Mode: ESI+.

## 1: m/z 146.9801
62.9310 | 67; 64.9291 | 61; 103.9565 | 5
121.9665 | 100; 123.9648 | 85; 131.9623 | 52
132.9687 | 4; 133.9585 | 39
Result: Reads as inorganic or metal-containing ion. (p = 0.80). RT 10.4 min.

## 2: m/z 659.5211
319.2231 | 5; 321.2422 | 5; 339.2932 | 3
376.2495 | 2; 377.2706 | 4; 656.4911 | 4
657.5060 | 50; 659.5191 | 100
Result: Composition C39H72NaO6+; not identified further. RT 11.0 min.

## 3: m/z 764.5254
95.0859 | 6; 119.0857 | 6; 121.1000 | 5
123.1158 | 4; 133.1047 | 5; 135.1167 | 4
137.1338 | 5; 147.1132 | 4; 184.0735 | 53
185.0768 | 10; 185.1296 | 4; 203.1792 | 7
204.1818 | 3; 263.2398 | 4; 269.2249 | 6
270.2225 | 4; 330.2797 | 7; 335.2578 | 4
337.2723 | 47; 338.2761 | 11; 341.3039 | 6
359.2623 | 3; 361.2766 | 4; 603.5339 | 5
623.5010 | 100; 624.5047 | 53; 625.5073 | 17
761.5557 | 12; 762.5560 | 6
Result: Composition C43H75NO8P+; not identified further. Class: Glycerophospholipids. (p = 1.00). RT 10.5 min.
Peak assignments: 95.0859 = C7H11+; 119.0857 = C9H11+; 121.1000 = C9H13+; 123.1158 = C9H15+; 137.1338 = C10H17+; 203.1792 = C15H23+; 269.2249 = C20H29+; 330.2797 = C22H36NO+; 335.2578 = C21H35O3+; 337.2723 = C21H37O3+; 341.3039 = C21H41O3+; 603.5339 = C39H71O4+ (loss of C4H4NO4P)

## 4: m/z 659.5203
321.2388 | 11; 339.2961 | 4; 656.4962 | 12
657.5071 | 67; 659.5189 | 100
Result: Composition C39H72NaO6+; not identified further. RT 11.0 min.

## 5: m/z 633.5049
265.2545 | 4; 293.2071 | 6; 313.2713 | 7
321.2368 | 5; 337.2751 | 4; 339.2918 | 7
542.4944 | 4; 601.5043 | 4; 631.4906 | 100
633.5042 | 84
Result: Best ion formula, uncertain: C37H70NaO6+. RT 11.0 min.

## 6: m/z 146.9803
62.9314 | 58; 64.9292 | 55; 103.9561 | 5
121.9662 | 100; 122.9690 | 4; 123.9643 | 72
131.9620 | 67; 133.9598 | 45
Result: Reads as inorganic or metal-containing ion. (p = 0.80). RT 11.0 min.

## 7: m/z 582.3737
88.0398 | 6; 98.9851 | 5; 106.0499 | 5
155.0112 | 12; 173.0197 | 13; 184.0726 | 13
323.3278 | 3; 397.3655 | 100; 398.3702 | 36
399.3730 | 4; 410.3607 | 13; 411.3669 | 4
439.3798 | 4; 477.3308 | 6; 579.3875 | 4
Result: A weak lead: LPS 22:0, C28H56NO9P, [M+H]+. (p = 0.68). RT 8.8 min.
Peak assignments: 88.0398 = C3H6NO2+; 98.9851 = H4O4P+; 106.0499 = C3H8NO3+; 155.0112 = C3H8O5P+; 173.0197 = C3H10O6P+; 397.3655 = C25H49O3+ (loss of C3H8NO6P); 410.3607 = C25H48NO3+ (loss of C3H9O6P); 439.3798 = C27H51O4+ (loss of CH6NO5P)

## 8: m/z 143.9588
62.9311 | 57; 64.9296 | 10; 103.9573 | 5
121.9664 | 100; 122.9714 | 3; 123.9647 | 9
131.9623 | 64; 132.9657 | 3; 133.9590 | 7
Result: Reads as inorganic or metal-containing ion. (p = 0.80). RT 11.1 min.

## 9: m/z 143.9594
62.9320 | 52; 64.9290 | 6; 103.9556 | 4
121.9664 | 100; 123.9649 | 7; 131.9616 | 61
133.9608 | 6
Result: Reads as inorganic or metal-containing ion. (p = 0.80). RT 11.1 min.

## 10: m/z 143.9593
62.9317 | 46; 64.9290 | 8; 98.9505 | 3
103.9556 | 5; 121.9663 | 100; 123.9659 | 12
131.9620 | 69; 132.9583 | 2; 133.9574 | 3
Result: Reads as inorganic or metal-containing ion. (p = 0.80). RT 10.9 min.

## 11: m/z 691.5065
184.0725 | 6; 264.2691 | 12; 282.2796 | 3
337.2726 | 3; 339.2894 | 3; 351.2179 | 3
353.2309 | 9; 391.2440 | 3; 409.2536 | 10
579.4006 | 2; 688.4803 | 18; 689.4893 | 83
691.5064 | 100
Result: Best ion formula, uncertain: C39H72NaO8+. A better scan would help confirm this. RT 9.5 min.

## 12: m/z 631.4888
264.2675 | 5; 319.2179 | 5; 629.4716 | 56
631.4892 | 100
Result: Best ion formula, uncertain: C39H67O6+. A better scan would help confirm this. RT 10.7 min.

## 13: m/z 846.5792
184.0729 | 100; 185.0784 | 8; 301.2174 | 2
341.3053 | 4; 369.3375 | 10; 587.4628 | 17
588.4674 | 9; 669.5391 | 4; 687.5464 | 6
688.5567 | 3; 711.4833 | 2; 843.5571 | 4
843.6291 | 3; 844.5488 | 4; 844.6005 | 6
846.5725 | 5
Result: Best ion formula, uncertain: C45H85NO11P+. (p = 0.60). RT 9.8 min.
Peak assignments: 369.3375 = C23H45O3+; 587.4628 = C37H63O5+; 687.5464 = C43H76O4P+ (loss of C2H9NO7)

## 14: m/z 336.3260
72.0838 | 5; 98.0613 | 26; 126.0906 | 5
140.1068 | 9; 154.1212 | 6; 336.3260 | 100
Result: Likely formula C22H41NO ([M+H]+, ion C22H42NO+). Class: Pyrrolidines. (p = 0.91). RT 9.5 min.
Peak assignments: 98.0613 = C5H8NO+; 126.0906 = C7H12NO+; 140.1068 = C8H14NO+ (loss of C14H28); 336.3260 = C22H42NO+ precursor

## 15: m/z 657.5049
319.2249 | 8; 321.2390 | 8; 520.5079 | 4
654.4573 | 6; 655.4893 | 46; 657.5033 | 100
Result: Composition C39H70NaO6+; not identified further. A better scan would help confirm this. RT 10.7 min.

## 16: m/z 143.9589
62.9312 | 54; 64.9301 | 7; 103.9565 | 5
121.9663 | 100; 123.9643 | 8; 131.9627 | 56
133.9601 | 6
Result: Reads as inorganic or metal-containing ion. (p = 0.80). RT 11.0 min.

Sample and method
Source given for the study: food metagenome
MS platform: maXis
Preparation in this study: Global FoodOmics ethanol extraction; C18 reversed-phase UHPLC; Bruker maXis Impact QTOF, positive polarity data-dependent LC-MS/MS.
Method: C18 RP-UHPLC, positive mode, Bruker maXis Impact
Material: broiler chicken
Setting: food
Extract: ethanol
Food type: Chicken_NS_as_to_part_roasted_broiled_or_baked_NS_as_to_skin_eaten
Data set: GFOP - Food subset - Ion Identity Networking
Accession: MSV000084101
